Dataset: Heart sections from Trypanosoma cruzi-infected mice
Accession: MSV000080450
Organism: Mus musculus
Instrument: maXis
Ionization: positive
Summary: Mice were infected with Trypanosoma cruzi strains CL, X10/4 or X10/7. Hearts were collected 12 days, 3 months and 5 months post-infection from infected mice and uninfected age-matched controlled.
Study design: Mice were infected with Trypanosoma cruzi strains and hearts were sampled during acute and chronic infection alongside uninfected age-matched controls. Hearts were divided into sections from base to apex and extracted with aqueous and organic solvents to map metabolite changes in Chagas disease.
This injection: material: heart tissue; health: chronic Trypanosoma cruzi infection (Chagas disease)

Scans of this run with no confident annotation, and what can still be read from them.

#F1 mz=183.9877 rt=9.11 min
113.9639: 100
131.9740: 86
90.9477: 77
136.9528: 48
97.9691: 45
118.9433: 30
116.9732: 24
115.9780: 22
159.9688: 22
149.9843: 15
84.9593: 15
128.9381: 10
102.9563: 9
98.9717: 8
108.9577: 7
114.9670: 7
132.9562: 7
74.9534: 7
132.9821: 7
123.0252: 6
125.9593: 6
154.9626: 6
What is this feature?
Likely inorganic or metal-containing ion. (p = 0.80)

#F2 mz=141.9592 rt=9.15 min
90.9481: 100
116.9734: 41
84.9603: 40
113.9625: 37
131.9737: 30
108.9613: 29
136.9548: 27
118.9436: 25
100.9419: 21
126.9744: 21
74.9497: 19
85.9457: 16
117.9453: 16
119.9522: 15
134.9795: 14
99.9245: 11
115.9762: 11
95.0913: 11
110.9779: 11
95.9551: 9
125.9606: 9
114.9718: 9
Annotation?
Likely inorganic or metal-containing ion. This scan alone may not settle the call. (p = 0.78)

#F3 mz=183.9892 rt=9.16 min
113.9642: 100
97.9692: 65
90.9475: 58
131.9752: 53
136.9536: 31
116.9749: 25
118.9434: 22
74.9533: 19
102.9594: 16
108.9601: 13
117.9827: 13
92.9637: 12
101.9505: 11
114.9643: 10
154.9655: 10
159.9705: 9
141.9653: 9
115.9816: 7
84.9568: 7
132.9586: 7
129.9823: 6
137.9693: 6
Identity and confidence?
Likely inorganic or metal-containing ion. (p = 0.80)

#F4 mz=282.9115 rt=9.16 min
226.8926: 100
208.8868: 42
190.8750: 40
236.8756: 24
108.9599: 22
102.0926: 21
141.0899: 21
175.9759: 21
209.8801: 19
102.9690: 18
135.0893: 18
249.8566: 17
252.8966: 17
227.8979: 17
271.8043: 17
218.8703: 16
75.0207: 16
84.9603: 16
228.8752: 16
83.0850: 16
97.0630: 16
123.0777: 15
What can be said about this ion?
No confident formula. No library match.

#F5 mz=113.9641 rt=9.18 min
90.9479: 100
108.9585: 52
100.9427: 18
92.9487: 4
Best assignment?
Probably not a sample metabolite as such: iron adduct ion, FeC2H4NO+. (p = 0.96)

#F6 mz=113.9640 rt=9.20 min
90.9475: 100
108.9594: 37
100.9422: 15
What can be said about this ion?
Probably not a sample metabolite as such: iron adduct ion, FeC2H4NO+. (p = 0.96)

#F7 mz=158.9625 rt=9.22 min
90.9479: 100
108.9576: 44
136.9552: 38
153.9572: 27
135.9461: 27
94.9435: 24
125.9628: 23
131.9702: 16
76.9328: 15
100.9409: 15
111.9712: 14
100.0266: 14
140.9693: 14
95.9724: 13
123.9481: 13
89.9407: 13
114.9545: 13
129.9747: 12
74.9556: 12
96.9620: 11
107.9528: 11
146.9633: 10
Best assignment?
Likely inorganic or metal-containing ion. This scan alone may not settle the call. (p = 0.78)

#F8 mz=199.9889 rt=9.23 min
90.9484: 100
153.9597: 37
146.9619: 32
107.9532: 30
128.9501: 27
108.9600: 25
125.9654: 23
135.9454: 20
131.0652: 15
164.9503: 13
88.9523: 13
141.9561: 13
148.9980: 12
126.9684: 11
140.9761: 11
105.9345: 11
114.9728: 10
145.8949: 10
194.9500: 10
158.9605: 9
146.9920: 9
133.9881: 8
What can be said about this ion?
Likely inorganic or metal-containing ion. This scan alone may not settle the call. (p = 0.78)

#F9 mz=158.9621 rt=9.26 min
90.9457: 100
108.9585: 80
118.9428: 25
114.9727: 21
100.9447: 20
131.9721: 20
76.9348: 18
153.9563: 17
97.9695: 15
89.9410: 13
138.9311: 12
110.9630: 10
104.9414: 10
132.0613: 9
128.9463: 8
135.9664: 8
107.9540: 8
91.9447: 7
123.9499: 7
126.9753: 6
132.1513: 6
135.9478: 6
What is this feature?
Likely inorganic or metal-containing ion. This scan alone may not settle the call. (p = 0.78)

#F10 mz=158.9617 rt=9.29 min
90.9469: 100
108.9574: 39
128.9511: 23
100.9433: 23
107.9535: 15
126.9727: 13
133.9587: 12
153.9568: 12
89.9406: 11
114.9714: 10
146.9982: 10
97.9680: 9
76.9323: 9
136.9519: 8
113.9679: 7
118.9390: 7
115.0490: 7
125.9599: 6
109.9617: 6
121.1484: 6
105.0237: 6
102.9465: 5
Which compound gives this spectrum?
Likely inorganic or metal-containing ion. (p = 0.80)

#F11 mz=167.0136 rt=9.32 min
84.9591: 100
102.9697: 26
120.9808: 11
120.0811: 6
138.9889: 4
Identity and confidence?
Likely inorganic or metal-containing ion. (p = 0.80)

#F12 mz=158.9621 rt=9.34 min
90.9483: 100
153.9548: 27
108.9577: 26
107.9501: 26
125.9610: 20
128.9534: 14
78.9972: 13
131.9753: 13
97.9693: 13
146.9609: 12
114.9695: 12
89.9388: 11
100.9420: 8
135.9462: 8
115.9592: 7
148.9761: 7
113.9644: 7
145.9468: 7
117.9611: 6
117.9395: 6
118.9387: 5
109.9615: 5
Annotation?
Likely inorganic or metal-containing ion. (p = 0.80)

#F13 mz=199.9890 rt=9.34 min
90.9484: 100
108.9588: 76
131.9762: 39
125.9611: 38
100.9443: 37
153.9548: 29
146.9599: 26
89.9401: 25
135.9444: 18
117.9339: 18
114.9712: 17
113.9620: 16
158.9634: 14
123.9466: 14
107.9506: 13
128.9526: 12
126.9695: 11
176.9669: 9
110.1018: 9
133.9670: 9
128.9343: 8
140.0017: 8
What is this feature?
Likely inorganic or metal-containing ion. This scan alone may not settle the call. (p = 0.76)

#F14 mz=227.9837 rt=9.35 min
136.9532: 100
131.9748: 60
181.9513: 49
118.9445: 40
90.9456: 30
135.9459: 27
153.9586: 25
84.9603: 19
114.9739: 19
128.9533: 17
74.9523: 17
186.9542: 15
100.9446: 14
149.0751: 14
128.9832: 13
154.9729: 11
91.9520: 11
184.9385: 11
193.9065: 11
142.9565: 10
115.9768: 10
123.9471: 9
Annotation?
Likely inorganic or metal-containing ion. (p = 0.80)

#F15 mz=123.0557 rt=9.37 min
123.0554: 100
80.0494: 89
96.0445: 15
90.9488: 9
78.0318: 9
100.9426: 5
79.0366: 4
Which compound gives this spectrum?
[M+H]+ of C6H6N2O, probably Nicotinamide, NC(=O)c1cccnc1. Likely class: Pyridines and derivatives. This scan alone may not settle the call. (p = 0.89).
Ranked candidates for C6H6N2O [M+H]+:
- Nicotinamide, NC(=O)c1cccnc1: 0.89
- not listed: 0.11
Peak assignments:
- m/z 80.0494 C5H6N+ (loss of HNCO)
- m/z 96.0445 C5H6NO+ (loss of HCN)
- m/z 123.0554 C6H7N2O+ (precursor)
